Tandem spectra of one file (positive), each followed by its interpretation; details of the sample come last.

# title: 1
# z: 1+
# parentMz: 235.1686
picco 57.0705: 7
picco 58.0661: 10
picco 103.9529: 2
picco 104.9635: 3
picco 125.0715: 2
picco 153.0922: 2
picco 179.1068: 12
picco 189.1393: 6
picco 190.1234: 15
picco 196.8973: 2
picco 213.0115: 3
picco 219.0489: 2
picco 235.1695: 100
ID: Tentative composition C15H23O2+. Elutes at 19.6 min. Collision energy 30.

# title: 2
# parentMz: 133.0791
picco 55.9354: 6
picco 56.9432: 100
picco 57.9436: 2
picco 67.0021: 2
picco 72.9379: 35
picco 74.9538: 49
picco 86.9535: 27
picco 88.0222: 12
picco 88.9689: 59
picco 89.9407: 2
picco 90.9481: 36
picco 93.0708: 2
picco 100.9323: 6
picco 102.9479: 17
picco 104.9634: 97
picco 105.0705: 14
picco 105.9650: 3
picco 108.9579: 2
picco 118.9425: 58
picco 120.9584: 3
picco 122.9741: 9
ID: Likely inorganic or metal-containing ion. The spectrum may be mixed. Elutes at 19.6 min. Collision energy 30.

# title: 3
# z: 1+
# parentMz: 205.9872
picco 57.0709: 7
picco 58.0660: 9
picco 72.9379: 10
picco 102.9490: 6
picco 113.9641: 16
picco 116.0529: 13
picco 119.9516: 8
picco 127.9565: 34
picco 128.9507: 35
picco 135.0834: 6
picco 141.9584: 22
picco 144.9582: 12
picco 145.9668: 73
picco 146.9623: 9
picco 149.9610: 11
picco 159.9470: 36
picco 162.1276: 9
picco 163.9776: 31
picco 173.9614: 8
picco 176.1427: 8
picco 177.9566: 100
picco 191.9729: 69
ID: Likely inorganic or metal-containing ion. Elutes at 19.6 min. Collision energy 30.

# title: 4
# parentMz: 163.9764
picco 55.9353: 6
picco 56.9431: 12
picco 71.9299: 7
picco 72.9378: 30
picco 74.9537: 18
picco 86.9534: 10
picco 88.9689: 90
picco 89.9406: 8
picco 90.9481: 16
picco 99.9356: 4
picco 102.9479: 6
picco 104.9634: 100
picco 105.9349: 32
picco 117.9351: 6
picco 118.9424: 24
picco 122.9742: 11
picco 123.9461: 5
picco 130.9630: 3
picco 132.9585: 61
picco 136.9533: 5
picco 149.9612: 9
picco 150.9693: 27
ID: Likely inorganic or metal-containing ion. Elutes at 19.6 min. Collision energy 30.

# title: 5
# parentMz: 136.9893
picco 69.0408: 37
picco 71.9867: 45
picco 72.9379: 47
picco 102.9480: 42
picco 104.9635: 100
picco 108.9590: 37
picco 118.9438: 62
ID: Likely inorganic or metal-containing ion. Elutes at 19.6 min. Collision energy 30.

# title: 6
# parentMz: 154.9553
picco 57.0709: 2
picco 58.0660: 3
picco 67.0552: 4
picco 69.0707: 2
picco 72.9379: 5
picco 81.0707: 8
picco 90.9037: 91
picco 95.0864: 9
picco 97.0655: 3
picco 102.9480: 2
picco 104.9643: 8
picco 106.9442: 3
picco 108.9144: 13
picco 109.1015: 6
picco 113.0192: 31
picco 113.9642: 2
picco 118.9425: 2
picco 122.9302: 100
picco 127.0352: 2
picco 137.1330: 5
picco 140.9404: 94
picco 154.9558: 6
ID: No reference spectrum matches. Formula: undetermined. Precursor loses CH4O to 122.9302, C2H6O to 108.9144. Elutes at 19.6 min. Collision energy 30.

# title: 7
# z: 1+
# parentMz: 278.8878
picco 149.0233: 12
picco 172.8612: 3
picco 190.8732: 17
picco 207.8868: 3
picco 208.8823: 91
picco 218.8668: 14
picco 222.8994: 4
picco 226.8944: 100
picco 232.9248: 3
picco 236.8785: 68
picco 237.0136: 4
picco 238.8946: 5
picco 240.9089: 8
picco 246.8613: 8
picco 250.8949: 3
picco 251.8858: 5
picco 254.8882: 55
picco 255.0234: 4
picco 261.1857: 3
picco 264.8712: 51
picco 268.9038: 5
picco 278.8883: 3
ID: Likely inorganic or metal-containing ion. Elutes at 19.6 min. Collision energy 30.

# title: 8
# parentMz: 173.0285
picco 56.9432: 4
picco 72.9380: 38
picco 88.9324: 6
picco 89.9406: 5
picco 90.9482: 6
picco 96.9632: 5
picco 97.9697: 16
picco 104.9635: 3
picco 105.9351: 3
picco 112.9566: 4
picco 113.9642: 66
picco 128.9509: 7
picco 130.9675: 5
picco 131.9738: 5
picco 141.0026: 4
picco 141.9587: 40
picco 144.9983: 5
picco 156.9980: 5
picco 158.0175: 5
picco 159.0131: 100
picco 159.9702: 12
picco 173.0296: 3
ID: Likely inorganic or metal-containing ion. Elutes at 19.6 min. Collision energy 30.

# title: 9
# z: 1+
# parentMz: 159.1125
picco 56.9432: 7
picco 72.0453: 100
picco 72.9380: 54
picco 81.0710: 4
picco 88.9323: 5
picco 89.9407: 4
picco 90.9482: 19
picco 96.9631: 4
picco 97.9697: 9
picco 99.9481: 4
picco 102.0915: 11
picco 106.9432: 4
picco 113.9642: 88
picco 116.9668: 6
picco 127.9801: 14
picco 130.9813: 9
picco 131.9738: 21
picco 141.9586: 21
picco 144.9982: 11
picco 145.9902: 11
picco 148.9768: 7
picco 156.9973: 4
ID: C7H15N2O2+; most likely C7H14N2O2 as [M+H]+. No structure assigned. Some main peaks are unassigned, so the spectrum may be mixed. Elutes at 19.6 min. Collision energy 30.

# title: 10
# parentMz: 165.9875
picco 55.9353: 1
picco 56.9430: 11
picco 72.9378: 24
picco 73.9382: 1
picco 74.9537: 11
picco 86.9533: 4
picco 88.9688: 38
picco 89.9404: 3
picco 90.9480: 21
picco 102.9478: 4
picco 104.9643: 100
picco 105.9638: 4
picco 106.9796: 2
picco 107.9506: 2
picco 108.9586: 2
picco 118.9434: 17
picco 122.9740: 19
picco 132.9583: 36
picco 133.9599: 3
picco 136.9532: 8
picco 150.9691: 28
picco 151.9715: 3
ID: Likely inorganic or metal-containing ion. Elutes at 19.6 min. Collision energy 30.

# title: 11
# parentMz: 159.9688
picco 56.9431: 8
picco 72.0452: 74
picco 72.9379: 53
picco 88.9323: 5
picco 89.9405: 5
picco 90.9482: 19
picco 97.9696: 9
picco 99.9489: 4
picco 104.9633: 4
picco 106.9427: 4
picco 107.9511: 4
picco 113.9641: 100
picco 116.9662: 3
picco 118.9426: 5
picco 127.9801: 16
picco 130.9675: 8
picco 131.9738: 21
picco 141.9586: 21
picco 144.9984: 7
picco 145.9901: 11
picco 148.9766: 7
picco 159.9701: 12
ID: Likely inorganic or metal-containing ion. Elutes at 19.6 min. Collision energy 30.

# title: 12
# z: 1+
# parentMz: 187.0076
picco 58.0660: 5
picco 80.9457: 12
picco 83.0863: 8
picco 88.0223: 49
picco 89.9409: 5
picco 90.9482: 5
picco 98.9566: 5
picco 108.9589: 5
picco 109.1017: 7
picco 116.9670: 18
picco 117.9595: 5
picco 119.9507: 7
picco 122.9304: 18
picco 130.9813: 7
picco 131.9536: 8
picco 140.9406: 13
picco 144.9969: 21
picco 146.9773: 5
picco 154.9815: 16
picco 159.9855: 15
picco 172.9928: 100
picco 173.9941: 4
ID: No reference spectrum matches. Formula: undetermined. Precursor loses CH4O to 154.9815, C2H2O to 144.9969. Elutes at 19.7 min. Collision energy 30.

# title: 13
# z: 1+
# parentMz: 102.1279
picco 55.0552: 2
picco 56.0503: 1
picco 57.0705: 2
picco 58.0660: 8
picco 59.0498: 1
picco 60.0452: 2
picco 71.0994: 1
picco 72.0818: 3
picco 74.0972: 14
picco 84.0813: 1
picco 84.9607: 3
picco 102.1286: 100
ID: Tentative composition C6H16N+. Class: Organonitrogen compounds. Elutes at 19.7 min. Collision energy 30.
Ranked candidates for C6H15N [M+H]+: 0.39 Triethylamine, CCN(CC)CC | 0.61 none of these
Peak formulas, by exact mass: 55.0552 = C4H7+ | 57.0705 = C4H9+ | 58.0660 = C3H8N+ | 72.0818 = C4H10N+ | 74.0972 = C4H12N+ | 102.1286 = C6H16N+ (precursor)

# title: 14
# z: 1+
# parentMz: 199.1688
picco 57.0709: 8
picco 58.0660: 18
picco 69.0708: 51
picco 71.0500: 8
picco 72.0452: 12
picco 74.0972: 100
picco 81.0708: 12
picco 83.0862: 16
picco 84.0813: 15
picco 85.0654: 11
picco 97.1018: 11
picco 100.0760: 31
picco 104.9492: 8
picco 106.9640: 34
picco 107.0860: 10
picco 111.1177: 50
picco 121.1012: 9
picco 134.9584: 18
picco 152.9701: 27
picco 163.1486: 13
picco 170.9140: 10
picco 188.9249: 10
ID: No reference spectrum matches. Formula: undetermined. Precursor loses 2 H2O to 163.1486. Small ions: 111.1177 C8H15+, 97.1018 C7H13+, 85.0654 C5H9O+, 83.0862 C6H11+, 71.0500 C4H7O+. Elutes at 19.7 min. Collision energy 30.

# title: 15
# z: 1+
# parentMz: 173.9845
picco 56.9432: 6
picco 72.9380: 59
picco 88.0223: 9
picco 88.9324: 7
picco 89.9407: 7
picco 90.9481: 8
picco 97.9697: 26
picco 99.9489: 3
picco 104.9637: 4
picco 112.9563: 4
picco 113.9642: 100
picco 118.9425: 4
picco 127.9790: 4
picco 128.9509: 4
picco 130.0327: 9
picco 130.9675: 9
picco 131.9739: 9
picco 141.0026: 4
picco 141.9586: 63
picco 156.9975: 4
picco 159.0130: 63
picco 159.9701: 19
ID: Likely inorganic or metal-containing ion. Elutes at 19.7 min. Collision energy 30.

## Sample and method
Sample origin: Homo sapiens
Acquired on: Agilent 6545 QTOF
Preparation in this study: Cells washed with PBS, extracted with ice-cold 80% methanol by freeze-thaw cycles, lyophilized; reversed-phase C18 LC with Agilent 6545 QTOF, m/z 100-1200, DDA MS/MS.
Genotype: control (empty vector)
Strain: MDA-MB-231
Material: breast cancer cells
Extract: 80% methanol
Run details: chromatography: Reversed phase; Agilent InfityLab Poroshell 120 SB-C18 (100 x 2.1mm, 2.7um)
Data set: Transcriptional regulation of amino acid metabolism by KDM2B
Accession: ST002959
